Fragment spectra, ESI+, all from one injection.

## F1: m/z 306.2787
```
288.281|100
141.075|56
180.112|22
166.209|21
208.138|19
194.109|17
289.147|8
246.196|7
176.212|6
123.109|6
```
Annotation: Ion formula probably C20H36NO+. Some main peaks are unassigned, so the spectrum may be mixed. Elutes at 22.4 min.

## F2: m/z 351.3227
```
351.322|100 precursor
239.197|24 C11H23N6+
127.072|10
109.101|1
```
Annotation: C19H39N6+; most likely C19H38N6 as [M+H]+. No structure assigned. Estimated probability 0.80. Elutes at 23.4 min.
Candidates for C19H38N6 [M+H]+, with the chance of each: CC(C)(C)CC(C)(C)Nc1nc(N)nc(NC(C)(C)CC(C)(C)C)n1 (in silico): 0.18 | other: 0.82

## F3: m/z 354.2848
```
103.075|100 C5H11O2+
326.341|13
163.133|6 C8H19O3+
119.070|6 C5H11O3+
336.362|3
```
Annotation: Ion formula probably C17H40NO6+. Likely class: Organooxygen compounds. Estimated probability 0.68. Elutes at 27.1 min.
Candidates for C17H36O6 [M+NH4]+, with the chance of each: CCCCOCCOCCOCOCCOCCOCCCC: 0.30 | other: 0.70

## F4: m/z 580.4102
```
496.352|100 C30H46N3O3+ (C5H8O lost)
440.290|37 C26H38N3O3+
524.347|24 C31H46N3O4+ (C4H8 lost)
580.409|23 precursor
376.259|22 C21H34N3O3+
412.295|14 C25H38N3O2+
291.193|11
375.251|7
395.351|2
149.096|2
```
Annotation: Ion formula probably C35H54N3O4+. Estimated probability 0.61. Elutes at 26.5 min.

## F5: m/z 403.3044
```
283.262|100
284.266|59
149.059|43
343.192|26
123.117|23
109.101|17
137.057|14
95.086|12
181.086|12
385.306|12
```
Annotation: Low-mass fragments fit 123.117 C9H15+, 109.101 C8H13+, 95.086 C7H11+. Elutes at 23.0 min.

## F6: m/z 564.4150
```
480.357|100 C30H46N3O2+ (C5H8O lost)
564.414|53 precursor
508.352|42 C31H46N3O3+ (C4H8 lost)
424.295|39 C26H38N3O2+
396.300|12 C25H38N3O+
434.279|3
490.341|3
340.238|2
```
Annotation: Ion formula probably C35H54N3O3+. Estimated probability 0.52. Elutes at 24.8 min.

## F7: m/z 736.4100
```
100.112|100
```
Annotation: Low-mass fragments fit 100.112 C6H14N+. Formula candidates: C35H62NO15+ (56% of fragment height). Elutes at 24.5 min.

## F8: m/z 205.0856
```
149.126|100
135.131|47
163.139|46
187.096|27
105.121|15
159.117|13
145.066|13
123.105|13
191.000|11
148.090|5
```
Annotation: Losses from the precursor: C2H4O2 to 145.066. Elutes at 24.7 min.

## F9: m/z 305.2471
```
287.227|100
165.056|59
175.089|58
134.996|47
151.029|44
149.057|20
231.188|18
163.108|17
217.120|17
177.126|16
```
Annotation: The ion is C20H33O2+. A better scan would help confirm this. Some main peaks are unassigned, so the spectrum may be mixed. Elutes at 26.9 min.

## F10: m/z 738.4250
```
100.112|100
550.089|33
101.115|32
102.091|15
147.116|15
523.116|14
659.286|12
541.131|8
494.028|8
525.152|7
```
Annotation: Low-mass fragments fit 147.116 C11H15+, 102.091 C5H12NO+, 100.112 C6H14N+. Elutes at 24.2 min.

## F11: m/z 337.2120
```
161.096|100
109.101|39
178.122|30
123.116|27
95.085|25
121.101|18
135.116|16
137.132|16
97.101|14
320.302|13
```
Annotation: Low-mass fragments fit 137.132 C10H17+, 135.116 C10H15+, 123.116 C9H15+, 121.101 C9H13+, 109.101 C8H13+, 97.101 C7H13+, 95.085 C7H11+. Formula candidates: C18H29N2O4+ (73% of fragment height). Elutes at 23.2 min.

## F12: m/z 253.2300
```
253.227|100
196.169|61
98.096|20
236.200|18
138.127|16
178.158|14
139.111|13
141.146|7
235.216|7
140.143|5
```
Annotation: Not annotated. Elutes at 25.0 min.

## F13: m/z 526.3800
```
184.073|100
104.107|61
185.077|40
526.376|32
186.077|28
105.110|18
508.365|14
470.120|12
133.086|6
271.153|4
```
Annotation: Low-mass fragments fit 133.086 C6H13O3+, 104.107 C5H14NO+. Possible markers: 104.107 (choline). Elutes at 24.9 min.

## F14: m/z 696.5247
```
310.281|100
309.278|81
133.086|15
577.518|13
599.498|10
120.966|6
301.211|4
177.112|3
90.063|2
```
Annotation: The ion is C36H74NO11+. Some main peaks are unassigned, so the spectrum may be mixed. Elutes at 25.8 min.

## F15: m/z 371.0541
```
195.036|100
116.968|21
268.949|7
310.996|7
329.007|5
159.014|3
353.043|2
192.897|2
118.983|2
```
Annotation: Reads as metal adduct ion. Estimated probability 0.78. Elutes at 27.2 min.

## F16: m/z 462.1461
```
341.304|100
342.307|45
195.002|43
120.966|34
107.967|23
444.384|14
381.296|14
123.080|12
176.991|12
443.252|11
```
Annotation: Low-mass fragments fit 123.080 C8H11O+. Elutes at 25.6 min.

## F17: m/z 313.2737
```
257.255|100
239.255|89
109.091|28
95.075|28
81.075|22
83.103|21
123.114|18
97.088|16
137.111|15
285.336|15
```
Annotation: The ion is C19H37O3+. A better scan would help confirm this. Some main peaks are unassigned, so the spectrum may be mixed. Elutes at 26.1 min.

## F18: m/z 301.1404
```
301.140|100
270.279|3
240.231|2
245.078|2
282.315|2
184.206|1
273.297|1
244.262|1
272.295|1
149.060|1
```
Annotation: Ion formula probably C16H22NaO4+. Elutes at 24.9 min.

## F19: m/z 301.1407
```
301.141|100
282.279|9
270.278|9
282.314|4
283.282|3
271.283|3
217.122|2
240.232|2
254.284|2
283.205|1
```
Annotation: Ion formula probably C16H22NaO4+. The call may need more than this one scan. Elutes at 23.3 min.

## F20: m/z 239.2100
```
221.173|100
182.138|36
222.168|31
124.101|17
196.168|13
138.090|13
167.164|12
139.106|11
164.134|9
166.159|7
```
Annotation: The ion is C14H27N2O+. A better scan would help confirm this. Some main peaks are unassigned, so the spectrum may be mixed. Elutes at 23.2 min.

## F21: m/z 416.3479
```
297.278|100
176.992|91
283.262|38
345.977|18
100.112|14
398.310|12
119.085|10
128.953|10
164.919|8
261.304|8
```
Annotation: Low-mass fragments fit 119.085 C9H11+, 100.112 C6H14N+. Elutes at 23.0 min.

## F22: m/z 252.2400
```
140.143|100 C9H18N+
196.172|56
153.138|51 C9H17N2+ (C6H13N lost)
180.174|16 C12H22N+ (C3H8N2 lost)
195.185|14 C12H23N2+ (C3H7N lost)
159.126|10
138.127|9 C9H16N+
155.154|5 C9H19N2+ (C6H11N lost)
98.096|5 C6H12N+
123.117|3
```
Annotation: C15H30N3+; most likely C15H29N3 as [M+H]+. No structure assigned. Estimated probability 0.74. Elutes at 23.9 min.

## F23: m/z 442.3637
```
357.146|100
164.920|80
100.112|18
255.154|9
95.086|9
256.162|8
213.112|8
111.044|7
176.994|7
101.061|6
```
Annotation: Low-mass fragments fit 111.044 C6H7O2+, 100.112 C6H14N+, 95.086 C7H11+. Elutes at 25.7 min.

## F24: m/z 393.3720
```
109.101|100 C8H13+
123.117|69 C9H15+
151.148|44 C11H19+
95.085|37 C7H11+
137.132|34 C10H17+
155.010|22
97.101|21 C7H13+
149.132|21 C11H17+
375.325|20
111.117|19 C8H15+
```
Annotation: Ion formula probably C26H49O2+. Estimated probability 0.56. Elutes at 23.7 min.

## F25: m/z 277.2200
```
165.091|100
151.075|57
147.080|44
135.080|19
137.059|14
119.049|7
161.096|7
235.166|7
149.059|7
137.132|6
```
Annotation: No confident match or formula. Elutes at 23.8 min.

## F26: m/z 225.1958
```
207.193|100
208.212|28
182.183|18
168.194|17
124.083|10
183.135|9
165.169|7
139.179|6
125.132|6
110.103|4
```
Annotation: The ion is C13H25N2O+. A better scan would help confirm this. Some main peaks are unassigned, so the spectrum may be mixed. Elutes at 26.7 min.

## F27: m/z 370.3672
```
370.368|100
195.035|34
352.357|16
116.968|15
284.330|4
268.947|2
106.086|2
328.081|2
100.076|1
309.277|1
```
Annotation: Losses from the precursor: H2O to 352.357. Low-mass fragments fit 106.086 C4H12NO2+. Elutes at 25.5 min.

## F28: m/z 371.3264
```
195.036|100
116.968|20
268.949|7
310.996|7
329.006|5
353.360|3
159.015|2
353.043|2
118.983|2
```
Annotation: The ion is C21H43N2O3+. This ion alone may not settle the call. Some main peaks are unassigned, so the spectrum may be mixed. Elutes at 24.6 min.

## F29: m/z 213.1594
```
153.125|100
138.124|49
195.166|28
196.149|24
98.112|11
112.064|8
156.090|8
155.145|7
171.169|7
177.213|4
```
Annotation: The ion is C11H21N2O2+. A better scan would help confirm this. Some main peaks are unassigned, so the spectrum may be mixed. Elutes at 23.4 min.

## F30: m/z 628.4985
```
133.085|100 C6H13O3+
177.112|27 C8H17O4+
583.515|17
482.261|10
415.252|8 C18H39O10+
460.411|5
421.207|4
221.138|3
131.070|3
283.175|2
```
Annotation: C32H70NO10+; most likely C32H66O10 as [M+NH4]+. No structure assigned. Estimated probability 0.77. Elutes at 22.8 min.
Candidates for C32H66O10 [M+NH4]+, with the chance of each: CCCCCCCCCCCCCCOCCOCCOCCOCCOCCOCCOCCOCCOCCO: 0.51 | other: 0.49

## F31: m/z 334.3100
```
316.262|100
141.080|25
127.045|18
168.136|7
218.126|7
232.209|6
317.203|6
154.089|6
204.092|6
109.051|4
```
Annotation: The ion is C22H40NO+. A better scan would help confirm this. Some main peaks are unassigned, so the spectrum may be mixed. Elutes at 26.6 min.

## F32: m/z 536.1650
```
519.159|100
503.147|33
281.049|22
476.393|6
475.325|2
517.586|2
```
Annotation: Reads as siloxane background ion. A better scan would help confirm this. Estimated probability 0.93. Elutes at 22.9 min.

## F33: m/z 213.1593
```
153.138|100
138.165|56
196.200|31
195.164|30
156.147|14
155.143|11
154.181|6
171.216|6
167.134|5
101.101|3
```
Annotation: C11H21N2O2+; most likely C11H20N2O2 as [M+H]+. No structure assigned. Some main peaks are unassigned, so the spectrum may be mixed. Elutes at 25.4 min.

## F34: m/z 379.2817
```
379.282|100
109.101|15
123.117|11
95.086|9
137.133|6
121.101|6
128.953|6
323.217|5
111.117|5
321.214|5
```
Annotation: Low-mass fragments fit 137.133 C10H17+, 123.117 C9H15+, 121.101 C9H13+, 111.117 C8H15+, 109.101 C8H13+, 95.086 C7H11+. Formula candidates: C23H39O4+ (72% of fragment height); C21H40NaO4+ (73% of fragment height). Elutes at 27.2 min.

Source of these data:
Species: Homo sapiens
Acquired on: LTQ Orbitrap Velos
Sample: time: 36 h; material: primary human airway epithelial cells; treatment: mock infection; extract: MPLEx chloroform/methanol, organic phase; method: lipidomics, positive mode, LTQ Orbitrap Velos, HSS T3 column
Project: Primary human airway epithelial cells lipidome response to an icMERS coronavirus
